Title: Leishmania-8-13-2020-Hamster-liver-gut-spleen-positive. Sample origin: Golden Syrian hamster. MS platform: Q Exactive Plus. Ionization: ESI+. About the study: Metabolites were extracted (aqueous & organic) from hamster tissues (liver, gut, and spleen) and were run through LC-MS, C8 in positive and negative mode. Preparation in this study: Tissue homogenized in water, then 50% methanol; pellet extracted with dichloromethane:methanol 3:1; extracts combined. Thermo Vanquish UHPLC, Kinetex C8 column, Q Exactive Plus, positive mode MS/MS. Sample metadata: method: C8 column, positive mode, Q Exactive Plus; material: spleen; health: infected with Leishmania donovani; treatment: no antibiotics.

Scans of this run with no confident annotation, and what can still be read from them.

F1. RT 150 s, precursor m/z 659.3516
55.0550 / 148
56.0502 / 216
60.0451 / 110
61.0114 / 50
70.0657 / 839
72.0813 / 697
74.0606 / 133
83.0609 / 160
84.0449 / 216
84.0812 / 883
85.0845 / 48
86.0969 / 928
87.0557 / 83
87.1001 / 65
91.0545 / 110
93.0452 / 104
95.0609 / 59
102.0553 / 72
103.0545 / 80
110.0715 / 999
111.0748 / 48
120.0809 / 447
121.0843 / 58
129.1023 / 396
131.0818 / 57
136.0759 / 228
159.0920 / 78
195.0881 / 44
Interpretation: By mass alone: 159.0920 C10H11N2+, 131.0818 C5H11N2O2+, 120.0809 C8H10N+, 110.0715 C5H8N3+, 103.0545 C8H7+, 102.0553 C4H8NO2+, 95.0609 C5H7N2+, 93.0452 C5H5N2+, 91.0545 C7H7+, 87.0557 C3H7N2O+, 86.0969 C5H12N+, 84.0812 C5H10N+, 84.0449 C4H6NO+, 83.0609 C4H7N2+, 74.0606 C3H8NO+, 72.0813 C4H10N+, 70.0657 C4H8N+, 60.0451 C2H6NO+, 56.0502 C3H6N+, 55.0550 C4H7+. Often a marker: 120.0809 (phenylalanine immonium), 110.0715 (histidine immonium), 86.0969 (leucine or isoleucine immonium); isomers are possible. No formula scored well. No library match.

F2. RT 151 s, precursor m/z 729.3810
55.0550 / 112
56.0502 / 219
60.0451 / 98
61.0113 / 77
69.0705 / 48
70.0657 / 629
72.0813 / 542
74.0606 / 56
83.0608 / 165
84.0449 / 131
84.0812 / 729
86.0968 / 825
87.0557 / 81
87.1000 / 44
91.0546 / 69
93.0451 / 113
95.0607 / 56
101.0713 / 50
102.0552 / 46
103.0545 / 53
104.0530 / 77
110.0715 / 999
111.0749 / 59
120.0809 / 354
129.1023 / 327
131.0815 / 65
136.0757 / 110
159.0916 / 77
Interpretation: By mass alone: 159.0916 C10H11N2+, 131.0815 C5H11N2O2+, 120.0809 C8H10N+, 110.0715 C5H8N3+, 103.0545 C8H7+, 95.0607 C5H7N2+, 93.0451 C5H5N2+, 91.0546 C7H7+, 87.0557 C3H7N2O+, 86.0968 C5H12N+, 84.0812 C5H10N+, 84.0449 C4H6NO+, 83.0608 C4H7N2+, 74.0606 C3H8NO+, 72.0813 C4H10N+, 70.0657 C4H8N+, 60.0451 C2H6NO+, 56.0502 C3H6N+, 55.0550 C4H7+. Often a marker: 120.0809 (phenylalanine immonium), 110.0715 (histidine immonium), 86.0968 (leucine or isoleucine immonium); isomers are possible. No formula scored well. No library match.

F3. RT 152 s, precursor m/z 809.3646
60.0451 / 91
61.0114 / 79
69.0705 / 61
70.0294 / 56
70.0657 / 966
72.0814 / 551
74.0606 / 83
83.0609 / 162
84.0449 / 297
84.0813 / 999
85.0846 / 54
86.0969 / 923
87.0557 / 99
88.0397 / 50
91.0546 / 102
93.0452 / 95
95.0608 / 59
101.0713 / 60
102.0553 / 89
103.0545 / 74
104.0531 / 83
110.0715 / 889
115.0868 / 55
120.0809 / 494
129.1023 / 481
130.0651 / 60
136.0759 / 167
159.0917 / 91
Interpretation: By mass alone: 159.0917 C10H11N2+, 130.0651 C9H8N+, 120.0809 C8H10N+, 115.0868 C5H11N2O+, 110.0715 C5H8N3+, 103.0545 C8H7+, 102.0553 C4H8NO2+, 101.0713 C4H9N2O+, 95.0608 C5H7N2+, 93.0452 C5H5N2+, 91.0546 C7H7+, 87.0557 C3H7N2O+, 86.0969 C5H12N+, 84.0813 C5H10N+, 84.0449 C4H6NO+, 83.0609 C4H7N2+, 74.0606 C3H8NO+, 72.0814 C4H10N+, 70.0657 C4H8N+, 70.0294 C3H4NO+, 69.0705 C5H9+, 60.0451 C2H6NO+. Often a marker: 120.0809 (phenylalanine immonium), 110.0715 (histidine immonium), 86.0969 (leucine or isoleucine immonium); isomers are possible. No formula scored well. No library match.

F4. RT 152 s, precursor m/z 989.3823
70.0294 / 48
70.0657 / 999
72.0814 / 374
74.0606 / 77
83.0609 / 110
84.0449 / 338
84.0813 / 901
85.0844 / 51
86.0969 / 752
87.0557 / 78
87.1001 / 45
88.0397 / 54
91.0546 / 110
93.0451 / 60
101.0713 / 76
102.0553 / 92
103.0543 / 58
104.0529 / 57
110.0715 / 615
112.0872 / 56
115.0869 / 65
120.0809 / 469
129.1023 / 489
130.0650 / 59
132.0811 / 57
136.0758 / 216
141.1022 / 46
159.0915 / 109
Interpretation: By mass alone: 159.0915 C10H11N2+, 132.0811 C9H10N+, 130.0650 C9H8N+, 120.0809 C8H10N+, 115.0869 C5H11N2O+, 112.0872 C5H10N3+, 110.0715 C5H8N3+, 103.0543 C8H7+, 102.0553 C4H8NO2+, 101.0713 C4H9N2O+, 93.0451 C5H5N2+, 91.0546 C7H7+, 88.0397 C3H6NO2+, 87.0557 C3H7N2O+, 86.0969 C5H12N+, 84.0813 C5H10N+, 84.0449 C4H6NO+, 83.0609 C4H7N2+, 74.0606 C3H8NO+, 72.0814 C4H10N+, 70.0657 C4H8N+. Often a marker: 120.0809 (phenylalanine immonium), 110.0715 (histidine immonium), 86.0969 (leucine or isoleucine immonium); isomers are possible. No formula scored well. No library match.

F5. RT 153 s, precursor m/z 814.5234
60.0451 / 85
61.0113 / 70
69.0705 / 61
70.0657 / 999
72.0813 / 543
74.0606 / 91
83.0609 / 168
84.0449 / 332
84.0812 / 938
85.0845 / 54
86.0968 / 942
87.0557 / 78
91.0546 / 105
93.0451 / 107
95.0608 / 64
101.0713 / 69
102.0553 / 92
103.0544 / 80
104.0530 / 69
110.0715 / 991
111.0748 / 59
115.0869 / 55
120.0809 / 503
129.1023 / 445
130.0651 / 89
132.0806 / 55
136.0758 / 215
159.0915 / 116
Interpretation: By mass alone: 159.0915 C10H11N2+, 132.0806 C9H10N+, 130.0651 C9H8N+, 120.0809 C8H10N+, 115.0869 C5H11N2O+, 110.0715 C5H8N3+, 103.0544 C8H7+, 102.0553 C4H8NO2+, 101.0713 C4H9N2O+, 95.0608 C5H7N2+, 93.0451 C5H5N2+, 91.0546 C7H7+, 87.0557 C3H7N2O+, 86.0968 C5H12N+, 84.0812 C5H10N+, 84.0449 C4H6NO+, 83.0609 C4H7N2+, 74.0606 C3H8NO+, 72.0813 C4H10N+, 70.0657 C4H8N+, 69.0705 C5H9+, 60.0451 C2H6NO+. Often a marker: 120.0809 (phenylalanine immonium), 110.0715 (histidine immonium), 86.0968 (leucine or isoleucine immonium); isomers are possible. No formula scored well. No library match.

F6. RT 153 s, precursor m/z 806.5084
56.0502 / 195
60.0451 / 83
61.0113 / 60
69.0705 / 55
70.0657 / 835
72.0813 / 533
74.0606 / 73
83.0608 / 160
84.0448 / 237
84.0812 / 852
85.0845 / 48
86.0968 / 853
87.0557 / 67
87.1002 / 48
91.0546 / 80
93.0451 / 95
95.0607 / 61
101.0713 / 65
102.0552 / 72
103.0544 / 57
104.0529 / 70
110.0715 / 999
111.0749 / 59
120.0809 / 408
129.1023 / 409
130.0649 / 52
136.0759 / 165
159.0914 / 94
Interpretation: By mass alone: 159.0914 C10H11N2+, 130.0649 C9H8N+, 120.0809 C8H10N+, 110.0715 C5H8N3+, 103.0544 C8H7+, 102.0552 C4H8NO2+, 101.0713 C4H9N2O+, 95.0607 C5H7N2+, 93.0451 C5H5N2+, 91.0546 C7H7+, 87.0557 C3H7N2O+, 86.0968 C5H12N+, 84.0812 C5H10N+, 84.0448 C4H6NO+, 83.0608 C4H7N2+, 74.0606 C3H8NO+, 72.0813 C4H10N+, 70.0657 C4H8N+, 69.0705 C5H9+, 60.0451 C2H6NO+, 56.0502 C3H6N+. Often a marker: 120.0809 (phenylalanine immonium), 110.0715 (histidine immonium), 86.0968 (leucine or isoleucine immonium); isomers are possible. No formula scored well. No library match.

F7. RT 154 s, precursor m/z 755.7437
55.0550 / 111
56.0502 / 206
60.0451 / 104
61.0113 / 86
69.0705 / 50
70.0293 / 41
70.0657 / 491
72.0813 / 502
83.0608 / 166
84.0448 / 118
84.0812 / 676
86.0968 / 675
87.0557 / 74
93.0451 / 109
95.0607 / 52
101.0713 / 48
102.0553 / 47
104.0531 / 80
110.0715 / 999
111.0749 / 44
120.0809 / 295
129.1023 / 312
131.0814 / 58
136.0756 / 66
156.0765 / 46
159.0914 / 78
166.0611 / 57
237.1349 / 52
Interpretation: By mass alone: 159.0914 C10H11N2+, 131.0814 C5H11N2O2+, 120.0809 C8H10N+, 110.0715 C5H8N3+, 95.0607 C5H7N2+, 93.0451 C5H5N2+, 87.0557 C3H7N2O+, 86.0968 C5H12N+, 84.0812 C5H10N+, 84.0448 C4H6NO+, 83.0608 C4H7N2+, 72.0813 C4H10N+, 70.0657 C4H8N+, 69.0705 C5H9+, 60.0451 C2H6NO+, 56.0502 C3H6N+, 55.0550 C4H7+. Often a marker: 120.0809 (phenylalanine immonium), 110.0715 (histidine immonium), 86.0968 (leucine or isoleucine immonium); isomers are possible. No formula scored well. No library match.

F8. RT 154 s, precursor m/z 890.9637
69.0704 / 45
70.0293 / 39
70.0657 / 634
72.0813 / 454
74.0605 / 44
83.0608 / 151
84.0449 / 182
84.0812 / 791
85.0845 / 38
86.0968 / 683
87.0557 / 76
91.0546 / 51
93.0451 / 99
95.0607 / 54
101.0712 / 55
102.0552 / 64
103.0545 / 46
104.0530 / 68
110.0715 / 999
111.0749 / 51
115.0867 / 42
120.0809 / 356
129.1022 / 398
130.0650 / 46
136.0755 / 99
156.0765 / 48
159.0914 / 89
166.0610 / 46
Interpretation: By mass alone: 159.0914 C10H11N2+, 120.0809 C8H10N+, 110.0715 C5H8N3+, 102.0552 C4H8NO2+, 101.0712 C4H9N2O+, 95.0607 C5H7N2+, 93.0451 C5H5N2+, 91.0546 C7H7+, 87.0557 C3H7N2O+, 86.0968 C5H12N+, 84.0812 C5H10N+, 84.0449 C4H6NO+, 83.0608 C4H7N2+, 72.0813 C4H10N+, 70.0657 C4H8N+. Often a marker: 120.0809 (phenylalanine immonium), 110.0715 (histidine immonium), 86.0968 (leucine or isoleucine immonium); isomers are possible. No formula scored well. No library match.

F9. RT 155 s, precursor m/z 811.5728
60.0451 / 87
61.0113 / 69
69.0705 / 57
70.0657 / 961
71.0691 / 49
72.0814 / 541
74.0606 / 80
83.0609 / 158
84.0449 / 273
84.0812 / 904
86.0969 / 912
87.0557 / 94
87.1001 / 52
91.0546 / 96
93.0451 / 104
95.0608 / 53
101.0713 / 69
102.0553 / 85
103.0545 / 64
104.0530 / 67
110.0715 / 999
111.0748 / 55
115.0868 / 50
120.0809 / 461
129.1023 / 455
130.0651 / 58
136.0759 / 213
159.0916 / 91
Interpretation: By mass alone: 159.0916 C10H11N2+, 130.0651 C9H8N+, 120.0809 C8H10N+, 110.0715 C5H8N3+, 103.0545 C8H7+, 102.0553 C4H8NO2+, 101.0713 C4H9N2O+, 95.0608 C5H7N2+, 93.0451 C5H5N2+, 91.0546 C7H7+, 87.0557 C3H7N2O+, 86.0969 C5H12N+, 84.0812 C5H10N+, 84.0449 C4H6NO+, 83.0609 C4H7N2+, 74.0606 C3H8NO+, 72.0814 C4H10N+, 70.0657 C4H8N+, 69.0705 C5H9+, 60.0451 C2H6NO+. Often a marker: 120.0809 (phenylalanine immonium), 110.0715 (histidine immonium), 86.0969 (leucine or isoleucine immonium); isomers are possible. No formula scored well. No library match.

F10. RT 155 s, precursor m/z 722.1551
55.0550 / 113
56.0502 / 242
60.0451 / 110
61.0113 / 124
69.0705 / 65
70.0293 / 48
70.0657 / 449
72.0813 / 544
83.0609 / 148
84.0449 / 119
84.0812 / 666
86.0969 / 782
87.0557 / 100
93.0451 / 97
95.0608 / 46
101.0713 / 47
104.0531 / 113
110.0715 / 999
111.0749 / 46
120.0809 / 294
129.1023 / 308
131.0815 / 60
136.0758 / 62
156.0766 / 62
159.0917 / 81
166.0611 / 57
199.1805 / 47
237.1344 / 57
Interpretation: By mass alone: 159.0917 C10H11N2+, 156.0766 C6H10N3O2+, 131.0815 C5H11N2O2+, 120.0809 C8H10N+, 110.0715 C5H8N3+, 93.0451 C5H5N2+, 87.0557 C3H7N2O+, 86.0969 C5H12N+, 84.0812 C5H10N+, 84.0449 C4H6NO+, 83.0609 C4H7N2+, 72.0813 C4H10N+, 70.0657 C4H8N+, 69.0705 C5H9+, 60.0451 C2H6NO+, 56.0502 C3H6N+, 55.0550 C4H7+. Often a marker: 120.0809 (phenylalanine immonium), 110.0715 (histidine immonium), 86.0969 (leucine or isoleucine immonium); isomers are possible. No formula scored well. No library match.

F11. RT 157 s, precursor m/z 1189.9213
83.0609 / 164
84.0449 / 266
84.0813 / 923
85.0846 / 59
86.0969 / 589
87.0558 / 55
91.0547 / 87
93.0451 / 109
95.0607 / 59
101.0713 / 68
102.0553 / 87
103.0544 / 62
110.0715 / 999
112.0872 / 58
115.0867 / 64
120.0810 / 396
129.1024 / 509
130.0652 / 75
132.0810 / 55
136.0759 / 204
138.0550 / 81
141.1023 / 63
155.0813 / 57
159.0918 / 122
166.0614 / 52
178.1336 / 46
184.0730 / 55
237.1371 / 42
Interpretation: By mass alone: 159.0918 C10H11N2+, 132.0810 C9H10N+, 130.0652 C9H8N+, 120.0810 C8H10N+, 115.0867 C5H11N2O+, 110.0715 C5H8N3+, 103.0544 C8H7+, 102.0553 C4H8NO2+, 101.0713 C4H9N2O+, 95.0607 C5H7N2+, 93.0451 C5H5N2+, 91.0547 C7H7+, 87.0558 C3H7N2O+, 86.0969 C5H12N+, 84.0813 C5H10N+, 84.0449 C4H6NO+, 83.0609 C4H7N2+. Often a marker: 120.0810 (phenylalanine immonium), 110.0715 (histidine immonium), 84.0813 (lysine or pipecolate immonium); isomers are possible. No formula scored well. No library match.

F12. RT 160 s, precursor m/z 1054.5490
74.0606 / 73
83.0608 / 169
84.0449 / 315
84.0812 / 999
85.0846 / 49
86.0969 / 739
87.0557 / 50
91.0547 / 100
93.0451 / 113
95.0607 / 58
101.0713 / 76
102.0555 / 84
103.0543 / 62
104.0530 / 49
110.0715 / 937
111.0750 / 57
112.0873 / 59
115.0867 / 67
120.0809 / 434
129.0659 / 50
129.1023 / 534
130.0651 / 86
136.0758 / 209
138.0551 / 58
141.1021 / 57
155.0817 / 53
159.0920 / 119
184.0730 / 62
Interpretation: By mass alone: 159.0920 C10H11N2+, 130.0651 C9H8N+, 120.0809 C8H10N+, 115.0867 C5H11N2O+, 110.0715 C5H8N3+, 103.0543 C8H7+, 102.0555 C4H8NO2+, 101.0713 C4H9N2O+, 95.0607 C5H7N2+, 93.0451 C5H5N2+, 91.0547 C7H7+, 86.0969 C5H12N+, 84.0812 C5H10N+, 84.0449 C4H6NO+, 83.0608 C4H7N2+, 74.0606 C3H8NO+. Often a marker: 120.0809 (phenylalanine immonium), 110.0715 (histidine immonium), 84.0812 (lysine or pipecolate immonium); isomers are possible. No formula scored well. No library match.

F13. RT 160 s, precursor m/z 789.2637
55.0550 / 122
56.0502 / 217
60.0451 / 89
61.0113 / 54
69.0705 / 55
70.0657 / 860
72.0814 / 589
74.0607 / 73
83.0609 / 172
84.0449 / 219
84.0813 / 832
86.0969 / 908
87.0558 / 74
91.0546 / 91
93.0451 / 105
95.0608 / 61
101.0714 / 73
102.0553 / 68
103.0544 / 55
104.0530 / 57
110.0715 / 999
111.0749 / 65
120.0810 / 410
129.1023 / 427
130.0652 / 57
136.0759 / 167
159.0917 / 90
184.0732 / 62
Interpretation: By mass alone: 159.0917 C10H11N2+, 130.0652 C9H8N+, 120.0810 C8H10N+, 110.0715 C5H8N3+, 103.0544 C8H7+, 102.0553 C4H8NO2+, 101.0714 C4H9N2O+, 95.0608 C5H7N2+, 93.0451 C5H5N2+, 91.0546 C7H7+, 87.0558 C3H7N2O+, 86.0969 C5H12N+, 84.0813 C5H10N+, 84.0449 C4H6NO+, 83.0609 C4H7N2+, 74.0607 C3H8NO+, 72.0814 C4H10N+, 70.0657 C4H8N+, 69.0705 C5H9+, 60.0451 C2H6NO+, 56.0502 C3H6N+, 55.0550 C4H7+. Often a marker: 120.0810 (phenylalanine immonium), 110.0715 (histidine immonium), 84.0813 (lysine or pipecolate immonium); isomers are possible. No formula scored well. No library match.

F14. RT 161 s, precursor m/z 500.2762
55.0550 / 95 C4H7+
57.0342 / 74 C3H5O+
62.0607 / 311 C2H8NO+
67.0548 / 343 C5H7+
69.0705 / 91 C5H9+
79.0548 / 308 C6H7+
81.0704 / 278 C6H9+
91.0546 / 450 C7H7+
93.0703 / 308 C7H9+
95.0859 / 148 C7H11+
98.9845 / 112 H4O4P+
105.0702 / 259 C8H9+
107.0858 / 113 C8H11+
117.0701 / 269 C9H9+
119.0857 / 192 C9H11+
121.1014 / 80 C9H13+
129.0548 / 128 C6H9O3+
129.0698 / 112 C10H9+
131.0856 / 330 C10H11+
133.1011 / 98 C10H13+
145.1012 / 171 C11H13+
157.1010 / 80 C12H13+
169.1011 / 99 C13H13+
201.1638 / 235 C15H21+
243.2104 / 102 C18H27+
267.2102 / 260
285.2208 / 307 C20H29O+
359.2576 / 999 C23H35O3+
Interpretation: Probably LPE 20:5, C25H42NO7P, as [M+H]+.

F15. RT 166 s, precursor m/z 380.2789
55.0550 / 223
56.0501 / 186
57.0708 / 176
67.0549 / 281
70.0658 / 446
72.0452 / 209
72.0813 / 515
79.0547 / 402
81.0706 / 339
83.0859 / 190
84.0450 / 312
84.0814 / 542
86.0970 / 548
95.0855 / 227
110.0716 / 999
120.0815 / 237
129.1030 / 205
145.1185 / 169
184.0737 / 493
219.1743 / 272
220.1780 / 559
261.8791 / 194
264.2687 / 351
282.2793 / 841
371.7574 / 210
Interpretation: By mass alone: 129.1030 C6H13N2O+, 120.0815 C8H10N+, 95.0855 C7H11+, 86.0970 C5H12N+, 84.0814 C5H10N+, 84.0450 C4H6NO+, 83.0859 C6H11+, 81.0706 C6H9+, 79.0547 C6H7+, 72.0813 C4H10N+, 72.0452 C3H6NO+, 70.0658 C4H8N+, 67.0549 C5H7+, 57.0708 C4H9+, 56.0501 C3H6N+, 55.0550 C4H7+. Often a marker: 120.0815 (phenylalanine immonium), 84.0814 (lysine or pipecolate immonium), 84.0450 (glutamate or glutamine fragment); isomers are possible. No formula scored well. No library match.
